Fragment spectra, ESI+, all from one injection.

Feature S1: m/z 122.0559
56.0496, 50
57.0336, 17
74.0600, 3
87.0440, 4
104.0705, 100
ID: Low-mass fragments fit 57.0336 C3H5O+, 56.0496 C3H6N+. Eluted at 26.4 min.

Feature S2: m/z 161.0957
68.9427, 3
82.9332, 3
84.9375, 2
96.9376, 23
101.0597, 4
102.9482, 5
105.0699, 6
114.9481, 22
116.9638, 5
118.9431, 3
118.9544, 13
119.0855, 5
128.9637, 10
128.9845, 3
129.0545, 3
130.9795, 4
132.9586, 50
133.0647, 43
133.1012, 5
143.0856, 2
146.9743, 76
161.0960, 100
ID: Losses from the precursor: C2H4 to 133.0647. Main product ions: 133.0647 C9H9O+, 105.0699 C8H9+. The ion is C11H13O+. Much of the strong signal is not assigned to this ion. Eluted at 25.4 min.

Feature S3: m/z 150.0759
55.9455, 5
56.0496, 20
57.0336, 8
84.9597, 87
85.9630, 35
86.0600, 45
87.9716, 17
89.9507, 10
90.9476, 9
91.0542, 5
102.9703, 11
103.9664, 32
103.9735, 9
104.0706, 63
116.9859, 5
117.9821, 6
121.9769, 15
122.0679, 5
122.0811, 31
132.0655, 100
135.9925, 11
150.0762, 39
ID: Losses from the precursor: H2O to 132.0655, CO to 122.0811, CH2O2 to 104.0706, CH2O2 + H2O to 86.0600. Fragments: 132.0655 C5H10NO3+, 122.0811 C4H12NO3+, 104.0706 C4H10NO2+, 86.0600 C4H8NO+. Ion C5H12NO4+, likely [M+H]+ of C5H11NO4; structure open. Estimated probability 0.89. Eluted at 25.3 min.
Ranked candidates for C5H11NO4 [M+H]+: 11% 2-[[(2R)-1,1-dihydroxypropan-2-yl]amino]acetic acid, CC(NCC(=O)O)C(O)O; 4% N-[1,3-dihydroxy-2-(hydroxymethyl)propan-2-yl]formamide, O=CNC(CO)(CO)CO; 85% something else

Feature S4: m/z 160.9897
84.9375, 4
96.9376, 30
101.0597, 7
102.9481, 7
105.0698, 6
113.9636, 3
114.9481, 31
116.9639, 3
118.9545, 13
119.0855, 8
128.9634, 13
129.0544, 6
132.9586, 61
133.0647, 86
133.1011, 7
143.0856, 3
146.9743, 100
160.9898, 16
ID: Likely inorganic or metal-containing ion. Estimated probability 0.80. Eluted at 25.6 min.

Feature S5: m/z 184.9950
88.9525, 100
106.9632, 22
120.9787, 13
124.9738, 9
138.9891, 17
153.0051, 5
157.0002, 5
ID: Likely inorganic or metal-containing ion. Estimated probability 0.80. Eluted at 24.5 min.

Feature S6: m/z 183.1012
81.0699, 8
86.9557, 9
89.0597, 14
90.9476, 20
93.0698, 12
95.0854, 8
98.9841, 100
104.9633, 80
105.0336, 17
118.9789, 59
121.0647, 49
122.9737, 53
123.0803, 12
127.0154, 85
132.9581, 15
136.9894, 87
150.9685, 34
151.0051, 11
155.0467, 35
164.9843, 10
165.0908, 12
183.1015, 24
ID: Losses from the precursor: H2O to 165.0908, C2H4O2 to 123.0803. The ion is C10H15O3+. A better scan would help confirm this. Much of the strong signal is not assigned to this ion. Eluted at 25.4 min.

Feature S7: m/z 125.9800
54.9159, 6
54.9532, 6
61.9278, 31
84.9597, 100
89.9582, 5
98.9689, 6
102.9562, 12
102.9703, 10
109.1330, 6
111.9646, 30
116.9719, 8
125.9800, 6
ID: Likely inorganic or metal-containing ion. Estimated probability 0.80. Eluted at 24.6 min.

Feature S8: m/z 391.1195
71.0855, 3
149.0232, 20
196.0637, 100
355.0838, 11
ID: Possibly a dimer of the ion at 196.0637. Candidate ion formulas, none certain: C14H24N4O5PS+ 0.25. Eluted at 25.4 min.

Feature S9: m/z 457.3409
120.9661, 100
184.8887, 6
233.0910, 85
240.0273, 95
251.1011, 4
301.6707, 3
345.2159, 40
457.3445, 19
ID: Assigned ions: 345.2159 C16H35NaO4P+, 233.0910 C8H19NaO4P+. Likely Tris(2-ethylhexyl)phosphate, CCCCC(CC)COP(=O)(OCC(CC)CCCC)OCC(CC)CCCC (C24H51O4P, [M+Na]+). Much of the strong signal is not assigned to this ion. Eluted at 23.6 min.

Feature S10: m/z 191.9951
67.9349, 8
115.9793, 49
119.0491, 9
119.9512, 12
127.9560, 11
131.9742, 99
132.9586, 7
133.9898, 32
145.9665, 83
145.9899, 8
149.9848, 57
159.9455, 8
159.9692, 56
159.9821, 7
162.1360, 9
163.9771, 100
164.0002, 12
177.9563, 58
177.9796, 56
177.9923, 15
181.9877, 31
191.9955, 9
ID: Likely inorganic or metal-containing ion. Estimated probability 0.80. Eluted at 26.2 min.

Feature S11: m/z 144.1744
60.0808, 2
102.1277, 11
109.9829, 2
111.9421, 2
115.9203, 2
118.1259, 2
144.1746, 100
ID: Losses from the precursor: C3H6 to 102.1277. Assigned ions: 102.1277 C6H16N+, 60.0808 C3H10N+. [M+H]+ of C9H21N; best candidate, uncertain: Tripropylamine, CCCN(CCC)CCC. Class: Organonitrogen compounds. Estimated probability 0.57. Eluted at 22.8 min.
Ranked candidates for C9H21N [M+H]+: 57% Tripropylamine, CCCN(CCC)CCC; 3% Triisopropylamine, CC(C)N(C(C)C)C(C)C; 3% 2-methyl-N-propan-2-ylpentan-1-amine, CCCC(C)CNC(C)C; 37% something else

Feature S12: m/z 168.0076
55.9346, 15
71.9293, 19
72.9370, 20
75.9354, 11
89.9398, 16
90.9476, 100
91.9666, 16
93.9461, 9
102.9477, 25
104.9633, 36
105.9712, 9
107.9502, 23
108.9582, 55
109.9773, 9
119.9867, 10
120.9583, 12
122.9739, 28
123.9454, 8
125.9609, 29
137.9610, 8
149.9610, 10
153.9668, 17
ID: Likely inorganic or metal-containing ion. Estimated probability 0.80. Eluted at 26.2 min.

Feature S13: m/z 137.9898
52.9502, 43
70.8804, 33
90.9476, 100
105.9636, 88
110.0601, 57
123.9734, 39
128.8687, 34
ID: Likely inorganic or metal-containing ion. Estimated probability 0.65. Eluted at 26.4 min.

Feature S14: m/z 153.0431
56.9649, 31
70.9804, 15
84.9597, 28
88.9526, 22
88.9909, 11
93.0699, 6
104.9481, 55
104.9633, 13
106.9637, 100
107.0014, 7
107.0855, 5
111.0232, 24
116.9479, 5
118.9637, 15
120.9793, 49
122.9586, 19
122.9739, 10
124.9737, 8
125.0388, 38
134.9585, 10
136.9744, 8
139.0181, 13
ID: Unknown. Eluted at 25.4 min.

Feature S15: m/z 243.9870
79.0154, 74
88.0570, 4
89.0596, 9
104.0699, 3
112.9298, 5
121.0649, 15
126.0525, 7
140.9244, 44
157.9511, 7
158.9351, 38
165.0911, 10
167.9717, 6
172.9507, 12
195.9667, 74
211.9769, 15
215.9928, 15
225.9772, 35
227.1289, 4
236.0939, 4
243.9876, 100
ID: Losses from the precursor: H2O to 225.9772, CO to 215.9928. Eluted at 25.5 min.

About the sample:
Instrument: Q Exactive HF
Material: river surface water
Method: LC-HRMS Q Exactive HF, positive mode
Setting: river, Luxembourg monitoring
Extract: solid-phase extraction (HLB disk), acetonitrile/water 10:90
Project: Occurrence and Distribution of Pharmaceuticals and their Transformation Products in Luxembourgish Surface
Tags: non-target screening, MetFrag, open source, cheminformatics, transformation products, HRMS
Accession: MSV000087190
